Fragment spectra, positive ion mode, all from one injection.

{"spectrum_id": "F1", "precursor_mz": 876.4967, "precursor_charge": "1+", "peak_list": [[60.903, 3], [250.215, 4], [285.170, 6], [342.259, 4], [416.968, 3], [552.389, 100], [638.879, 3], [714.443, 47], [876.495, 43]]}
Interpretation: Losses from the precursor: C6H10O5 to 714.443, C12H20O10 to 552.389. RT 321 s.

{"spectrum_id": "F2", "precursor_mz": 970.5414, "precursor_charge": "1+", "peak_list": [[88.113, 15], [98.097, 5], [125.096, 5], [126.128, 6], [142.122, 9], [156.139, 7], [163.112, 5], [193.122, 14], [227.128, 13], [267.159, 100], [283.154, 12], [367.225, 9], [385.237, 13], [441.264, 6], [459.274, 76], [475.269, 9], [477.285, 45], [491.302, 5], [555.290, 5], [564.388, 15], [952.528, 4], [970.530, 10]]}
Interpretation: Fragments with one fitting formula: 156.139 C9H18NO+, 126.128 C8H16N+, 88.113 C5H14N+. RT 328 s.

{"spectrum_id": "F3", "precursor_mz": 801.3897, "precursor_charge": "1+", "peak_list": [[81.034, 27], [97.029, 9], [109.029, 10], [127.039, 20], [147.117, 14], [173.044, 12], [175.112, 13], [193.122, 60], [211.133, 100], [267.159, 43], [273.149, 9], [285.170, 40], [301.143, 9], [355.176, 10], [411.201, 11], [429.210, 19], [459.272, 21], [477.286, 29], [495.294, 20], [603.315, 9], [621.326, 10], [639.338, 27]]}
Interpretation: Tentative composition C39H61O17+. (p = 0.63). RT 331 s.
Peak assignments: 639.338 C33H51O12+; 621.326 C33H49O11+; 603.315 C33H47O10+; 495.294 C27H43O8+; 477.286 C27H41O7+; 411.201 C21H31O8+; 355.176 C18H27O7+; 301.143 C18H21O4+; 285.170 C15H25O5+; 273.149 C17H21O3+; 267.159 C15H23O4+; 211.133 C12H19O3+; 193.122 C12H17O2+; 175.112 C12H15O+; 173.044 C7H9O5+; 147.117 C11H15+; 127.039 C6H7O3+; 109.029 C6H5O2+; 97.029 C5H5O2+; 81.034 C5H5O+

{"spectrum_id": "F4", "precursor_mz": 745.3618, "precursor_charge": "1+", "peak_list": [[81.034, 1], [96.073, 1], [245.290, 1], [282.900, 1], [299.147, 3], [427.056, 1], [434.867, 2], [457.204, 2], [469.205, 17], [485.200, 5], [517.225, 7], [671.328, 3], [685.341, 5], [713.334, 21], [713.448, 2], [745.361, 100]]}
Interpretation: Losses from the precursor: CH4O to 713.334, C2H4O2 to 685.341. Fragments with one fitting formula: 81.034 C5H5O+. Tentative formulas, best first: C34H58NaO16+ 0.46. RT 333 s.

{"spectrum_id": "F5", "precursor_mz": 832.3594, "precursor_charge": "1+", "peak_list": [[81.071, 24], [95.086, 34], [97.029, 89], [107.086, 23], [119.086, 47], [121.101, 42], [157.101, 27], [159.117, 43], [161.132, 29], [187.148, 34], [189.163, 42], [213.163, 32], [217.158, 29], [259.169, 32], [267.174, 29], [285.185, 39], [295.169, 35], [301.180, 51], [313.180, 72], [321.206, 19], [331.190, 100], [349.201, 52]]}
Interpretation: Tentative composition C38H58NO19+. (p = 0.58). RT 334 s.
Peak assignments: 349.201 C20H29O5+; 331.190 C20H27O4+; 321.206 C19H29O4+; 313.180 C20H25O3+; 301.180 C19H25O3+; 295.169 C20H23O2+; 285.185 C19H25O2+; 267.174 C19H23O+; 259.169 C17H23O2+; 217.158 C15H21O+; 213.163 C16H21+; 189.163 C14H21+; 187.148 C14H19+; 161.132 C12H17+; 159.117 C12H15+; 157.101 C12H13+; 121.101 C9H13+; 119.086 C9H11+; 107.086 C8H11+; 97.029 C5H5O2+; 95.086 C7H11+; 81.071 C6H9+

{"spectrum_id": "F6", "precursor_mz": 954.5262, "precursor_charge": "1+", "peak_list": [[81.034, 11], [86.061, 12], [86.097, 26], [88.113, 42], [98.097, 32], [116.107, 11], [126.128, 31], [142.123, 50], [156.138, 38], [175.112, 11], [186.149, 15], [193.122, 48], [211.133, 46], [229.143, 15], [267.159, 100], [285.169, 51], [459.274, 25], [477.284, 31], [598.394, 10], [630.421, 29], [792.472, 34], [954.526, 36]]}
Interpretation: Losses from the precursor: C6H10O5 to 792.472, C12H20O10 to 630.421. Fragments with one fitting formula: 126.128 C8H16N+, 116.107 C6H14NO+, 98.097 C6H12N+, 88.113 C5H14N+, 86.097 C5H12N+, 86.061 C4H8NO+, 81.034 C5H5O+. Possible markers: 86.097 (leucine or isoleucine immonium). RT 335 s.

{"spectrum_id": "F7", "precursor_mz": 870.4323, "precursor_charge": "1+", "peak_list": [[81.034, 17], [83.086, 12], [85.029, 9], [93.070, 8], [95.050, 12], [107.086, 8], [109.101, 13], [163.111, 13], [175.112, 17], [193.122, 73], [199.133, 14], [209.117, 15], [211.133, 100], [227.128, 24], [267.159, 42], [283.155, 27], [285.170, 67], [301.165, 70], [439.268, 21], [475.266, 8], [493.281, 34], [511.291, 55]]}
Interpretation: Tentative composition C39H68NO20+. RT 340 s.
Peak assignments: 511.291 C27H43O9+; 493.281 C27H41O8+; 439.268 C24H39O7+; 301.165 C15H25O6+; 285.170 C15H25O5+; 283.155 C15H23O5+; 267.159 C15H23O4+; 227.128 C12H19O4+; 211.133 C12H19O3+; 209.117 C12H17O3+; 199.133 C11H19O3+; 193.122 C12H17O2+; 175.112 C12H15O+; 163.111 C11H15O+; 109.101 C8H13+; 107.086 C8H11+; 95.050 C6H7O+; 93.070 C7H9+; 85.029 C4H5O2+; 83.086 C6H11+; 81.034 C5H5O+

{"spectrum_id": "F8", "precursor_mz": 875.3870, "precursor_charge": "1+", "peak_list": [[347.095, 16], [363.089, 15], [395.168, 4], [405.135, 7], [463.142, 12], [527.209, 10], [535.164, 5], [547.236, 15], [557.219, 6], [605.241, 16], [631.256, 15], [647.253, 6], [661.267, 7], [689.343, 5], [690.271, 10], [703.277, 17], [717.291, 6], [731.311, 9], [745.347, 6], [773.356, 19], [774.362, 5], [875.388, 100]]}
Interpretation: No annotation. RT 342 s.

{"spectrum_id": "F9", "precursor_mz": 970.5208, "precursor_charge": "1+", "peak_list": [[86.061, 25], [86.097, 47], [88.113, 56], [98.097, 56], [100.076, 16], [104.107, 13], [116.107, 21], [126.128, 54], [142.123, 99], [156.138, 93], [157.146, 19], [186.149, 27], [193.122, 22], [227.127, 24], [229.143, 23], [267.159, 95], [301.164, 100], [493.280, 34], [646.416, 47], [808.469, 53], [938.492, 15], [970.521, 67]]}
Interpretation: Losses from the precursor: CH4O to 938.492, C6H10O5 to 808.469, C12H20O10 to 646.416. Fragments with one fitting formula: 126.128 C8H16N+, 116.107 C6H14NO+, 104.107 C5H14NO+, 100.076 C5H10NO+, 98.097 C6H12N+, 88.113 C5H14N+, 86.097 C5H12N+, 86.061 C4H8NO+. Possible markers: 86.097 (leucine or isoleucine immonium). RT 343 s.

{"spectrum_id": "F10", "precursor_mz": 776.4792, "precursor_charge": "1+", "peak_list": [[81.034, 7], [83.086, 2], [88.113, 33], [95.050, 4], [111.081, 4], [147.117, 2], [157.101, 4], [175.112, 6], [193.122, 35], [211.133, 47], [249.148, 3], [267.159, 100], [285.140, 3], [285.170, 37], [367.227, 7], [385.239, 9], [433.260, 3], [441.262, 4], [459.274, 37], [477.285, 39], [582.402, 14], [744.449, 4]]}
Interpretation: Fragments with one fitting formula: 88.113 C5H14N+, 81.034 C5H5O+. RT 344 s.

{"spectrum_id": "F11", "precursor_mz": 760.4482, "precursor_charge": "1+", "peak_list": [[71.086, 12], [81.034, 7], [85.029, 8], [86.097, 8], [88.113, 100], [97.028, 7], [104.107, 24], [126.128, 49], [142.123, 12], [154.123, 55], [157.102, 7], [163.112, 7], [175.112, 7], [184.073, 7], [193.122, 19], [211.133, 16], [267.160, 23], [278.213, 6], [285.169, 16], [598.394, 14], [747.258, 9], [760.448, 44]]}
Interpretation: Tentative composition C38H66NO14+. This scan alone may not settle the call. (p = 0.83). RT 347 s.
Peak assignments: 760.448 C38H66NO14+ (precursor); 598.394 C32H56NO9+; 285.169 C15H25O5+; 278.213 C17H28NO2+; 267.160 C15H23O4+; 211.133 C12H19O3+; 193.122 C12H17O2+; 175.112 C12H15O+; 163.112 C11H15O+; 157.102 C12H13+; 154.123 C9H16NO+; 97.028 C5H5O2+; 85.029 C4H5O2+; 81.034 C5H5O+; 71.086 C5H11+

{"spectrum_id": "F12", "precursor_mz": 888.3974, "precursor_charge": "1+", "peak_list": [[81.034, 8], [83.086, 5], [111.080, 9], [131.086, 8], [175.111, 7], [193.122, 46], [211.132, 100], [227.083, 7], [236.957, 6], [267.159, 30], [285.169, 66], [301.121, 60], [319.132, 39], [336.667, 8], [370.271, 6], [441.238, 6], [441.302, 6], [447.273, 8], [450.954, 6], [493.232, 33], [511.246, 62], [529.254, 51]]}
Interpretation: Fragments with one fitting formula: 131.086 C10H11+, 111.080 C7H11O+, 83.086 C6H11+, 81.034 C5H5O+. RT 348 s.

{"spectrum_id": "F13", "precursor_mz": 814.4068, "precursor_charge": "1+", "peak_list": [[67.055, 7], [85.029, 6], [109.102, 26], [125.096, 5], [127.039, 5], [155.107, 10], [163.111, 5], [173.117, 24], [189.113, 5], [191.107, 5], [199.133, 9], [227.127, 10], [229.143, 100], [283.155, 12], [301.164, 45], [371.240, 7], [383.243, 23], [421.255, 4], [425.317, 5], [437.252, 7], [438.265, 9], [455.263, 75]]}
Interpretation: Fragments with one fitting formula: 155.107 C9H15O2+, 109.102 C8H13+, 85.029 C4H5O2+, 67.055 C5H7+. RT 350 s.

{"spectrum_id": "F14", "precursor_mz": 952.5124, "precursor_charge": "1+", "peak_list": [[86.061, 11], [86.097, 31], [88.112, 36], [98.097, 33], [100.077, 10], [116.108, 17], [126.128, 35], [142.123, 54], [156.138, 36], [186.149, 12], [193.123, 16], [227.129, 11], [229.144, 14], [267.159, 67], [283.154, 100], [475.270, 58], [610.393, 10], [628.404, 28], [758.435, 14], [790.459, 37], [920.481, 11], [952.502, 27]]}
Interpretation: Losses from the precursor: C6H10O5 to 790.459. Fragments with one fitting formula: 142.123 C8H16NO+, 126.128 C8H16N+, 116.108 C6H14NO+, 100.077 C5H10NO+, 98.097 C6H12N+, 88.112 C5H14N+, 86.097 C5H12N+, 86.061 C4H8NO+. Possible markers: 86.097 (leucine or isoleucine immonium). RT 352 s.

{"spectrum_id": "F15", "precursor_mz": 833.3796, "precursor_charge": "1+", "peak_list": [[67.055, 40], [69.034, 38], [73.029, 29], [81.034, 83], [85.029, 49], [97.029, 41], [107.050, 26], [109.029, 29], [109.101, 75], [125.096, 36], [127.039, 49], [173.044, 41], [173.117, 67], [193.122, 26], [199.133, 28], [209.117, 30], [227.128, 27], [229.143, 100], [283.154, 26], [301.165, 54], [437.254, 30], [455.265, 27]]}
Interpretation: Fragments with one fitting formula: 127.039 C6H7O3+, 125.096 C8H13O+, 109.101 C8H13+, 109.029 C6H5O2+, 107.050 C7H7O+, 97.029 C5H5O2+, 85.029 C4H5O2+, 81.034 C5H5O+, 73.029 C3H5O2+, 69.034 C4H5O+, 67.055 C5H7+. RT 353 s.

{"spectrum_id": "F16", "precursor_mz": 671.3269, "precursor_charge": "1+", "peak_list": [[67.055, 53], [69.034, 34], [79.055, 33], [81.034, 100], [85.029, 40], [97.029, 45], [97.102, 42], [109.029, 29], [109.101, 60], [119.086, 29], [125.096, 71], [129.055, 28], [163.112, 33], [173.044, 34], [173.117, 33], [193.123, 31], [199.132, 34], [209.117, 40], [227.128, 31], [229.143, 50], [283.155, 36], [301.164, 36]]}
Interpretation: Tentative composition C33H51O14+. (p = 0.63). RT 353 s.
Peak assignments: 301.164 C15H25O6+; 283.155 C15H23O5+; 229.143 C12H21O4+; 227.128 C12H19O4+; 209.117 C12H17O3+; 199.132 C11H19O3+; 193.123 C12H17O2+; 173.117 C9H17O3+; 173.044 C7H9O5+; 163.112 C11H15O+; 129.055 C6H9O3+; 125.096 C8H13O+; 119.086 C9H11+; 109.101 C8H13+; 109.029 C6H5O2+; 97.102 C7H13+; 97.029 C5H5O2+; 85.029 C4H5O2+; 81.034 C5H5O+; 79.055 C6H7+; 69.034 C4H5O+; 67.055 C5H7+

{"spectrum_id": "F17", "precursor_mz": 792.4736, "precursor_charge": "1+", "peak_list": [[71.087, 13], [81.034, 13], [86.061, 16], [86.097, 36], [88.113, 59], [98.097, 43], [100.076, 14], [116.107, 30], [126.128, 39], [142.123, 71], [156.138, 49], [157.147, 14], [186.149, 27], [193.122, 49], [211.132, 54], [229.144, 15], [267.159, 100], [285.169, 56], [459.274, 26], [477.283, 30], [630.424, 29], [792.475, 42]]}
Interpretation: Losses from the precursor: C6H10O5 to 630.424. Fragments with one fitting formula: 156.138 C9H18NO+, 142.123 C8H16NO+, 126.128 C8H16N+, 116.107 C6H14NO+, 100.076 C5H10NO+, 98.097 C6H12N+, 88.113 C5H14N+, 86.097 C5H12N+, 86.061 C4H8NO+, 81.034 C5H5O+. Possible markers: 86.097 (leucine or isoleucine immonium). RT 354 s.

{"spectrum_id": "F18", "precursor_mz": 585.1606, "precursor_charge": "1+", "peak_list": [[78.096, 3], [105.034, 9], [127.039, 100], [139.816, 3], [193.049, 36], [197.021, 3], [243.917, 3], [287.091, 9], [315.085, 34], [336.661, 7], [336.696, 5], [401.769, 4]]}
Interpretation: Tentative formulas, best first: C29H29O13+ 0.75. The first would be C29H28O13 as [M+H]+. Under C29H29O13+: fragments: 315.085 C17H15O6+, 287.091 C16H15O5+, 193.049 C10H9O4+, 127.039 C6H7O3+, 105.034 C7H5O+. RT 358 s.

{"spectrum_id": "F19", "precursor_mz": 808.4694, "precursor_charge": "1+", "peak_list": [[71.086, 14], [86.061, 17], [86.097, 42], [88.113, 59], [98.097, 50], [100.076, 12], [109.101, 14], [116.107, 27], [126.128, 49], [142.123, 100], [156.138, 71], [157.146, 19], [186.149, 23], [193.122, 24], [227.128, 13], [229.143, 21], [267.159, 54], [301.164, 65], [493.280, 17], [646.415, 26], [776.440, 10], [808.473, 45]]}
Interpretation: Losses from the precursor: C6H10O5 to 646.415. Fragments with one fitting formula: 156.138 C9H18NO+, 142.123 C8H16NO+, 126.128 C8H16N+, 116.107 C6H14NO+, 109.101 C8H13+, 100.076 C5H10NO+, 98.097 C6H12N+, 88.113 C5H14N+, 86.097 C5H12N+, 86.061 C4H8NO+, 71.086 C5H11+. Possible markers: 86.097 (leucine or isoleucine immonium). RT 364 s.

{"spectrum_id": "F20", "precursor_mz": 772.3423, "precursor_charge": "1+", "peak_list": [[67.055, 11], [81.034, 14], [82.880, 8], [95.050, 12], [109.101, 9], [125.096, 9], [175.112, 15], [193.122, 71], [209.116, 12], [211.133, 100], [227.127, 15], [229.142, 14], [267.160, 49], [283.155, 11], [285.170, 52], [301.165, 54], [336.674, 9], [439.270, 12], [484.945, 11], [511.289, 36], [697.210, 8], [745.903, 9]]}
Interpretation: Fragments with one fitting formula: 125.096 C8H13O+, 109.101 C8H13+, 95.050 C6H7O+, 81.034 C5H5O+, 67.055 C5H7+. RT 368 s.

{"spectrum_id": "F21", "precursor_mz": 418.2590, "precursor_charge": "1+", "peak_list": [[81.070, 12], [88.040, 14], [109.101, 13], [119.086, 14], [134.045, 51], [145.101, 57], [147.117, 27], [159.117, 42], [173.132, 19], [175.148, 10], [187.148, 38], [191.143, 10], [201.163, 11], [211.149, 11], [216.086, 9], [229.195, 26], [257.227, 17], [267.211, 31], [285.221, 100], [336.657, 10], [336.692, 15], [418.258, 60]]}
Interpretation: Tentative composition C24H36NO5+. (p = 0.73). RT 377 s.
Peak assignments: 418.258 C24H36NO5+ (precursor); 285.221 C20H29O+; 267.211 C20H27+; 257.227 C19H29+; 229.195 C17H25+; 216.086 C9H14NO5+; 211.149 C16H19+; 191.143 C13H19O+; 187.148 C14H19+; 175.148 C13H19+; 173.132 C13H17+; 159.117 C12H15+; 147.117 C11H15+; 145.101 C11H13+; 134.045 C4H8NO4+; 119.086 C9H11+; 109.101 C8H13+; 88.040 C3H6NO2+; 81.070 C6H9+

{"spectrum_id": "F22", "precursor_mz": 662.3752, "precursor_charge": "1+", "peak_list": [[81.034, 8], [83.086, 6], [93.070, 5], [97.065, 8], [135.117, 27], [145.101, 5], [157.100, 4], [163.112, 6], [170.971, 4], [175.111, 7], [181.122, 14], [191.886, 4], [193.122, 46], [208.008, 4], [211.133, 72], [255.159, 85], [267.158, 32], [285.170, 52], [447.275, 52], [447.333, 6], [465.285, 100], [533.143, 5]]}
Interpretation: C32H56NO13+; most likely C32H52O13 as [M+NH4]+. No structure assigned. (p = 0.84). RT 392 s.
Peak assignments: 465.285 C26H41O7+; 447.333 C24H47O7+; 285.170 C15H25O5+; 267.158 C15H23O4+; 255.159 C14H23O4+; 211.133 C12H19O3+; 208.008 C5H6NO8+; 193.122 C12H17O2+; 181.122 C11H17O2+; 175.111 C12H15O+; 163.112 C11H15O+; 157.100 C12H13+; 145.101 C11H13+; 135.117 C10H15+; 97.065 C6H9O+; 93.070 C7H9+; 83.086 C6H11+; 81.034 C5H5O+

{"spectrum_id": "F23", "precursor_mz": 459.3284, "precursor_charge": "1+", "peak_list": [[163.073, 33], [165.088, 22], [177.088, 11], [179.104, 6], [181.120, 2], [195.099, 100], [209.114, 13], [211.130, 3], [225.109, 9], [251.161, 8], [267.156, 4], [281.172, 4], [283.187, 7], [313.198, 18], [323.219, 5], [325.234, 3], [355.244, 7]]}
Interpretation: No annotation. RT 486 s.

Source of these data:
Organism or sample type: Malvaviscus arboreus
MS platform: Orbitrap Fusion
Sample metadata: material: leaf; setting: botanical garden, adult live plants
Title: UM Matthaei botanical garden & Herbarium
Keywords: Plant peptides
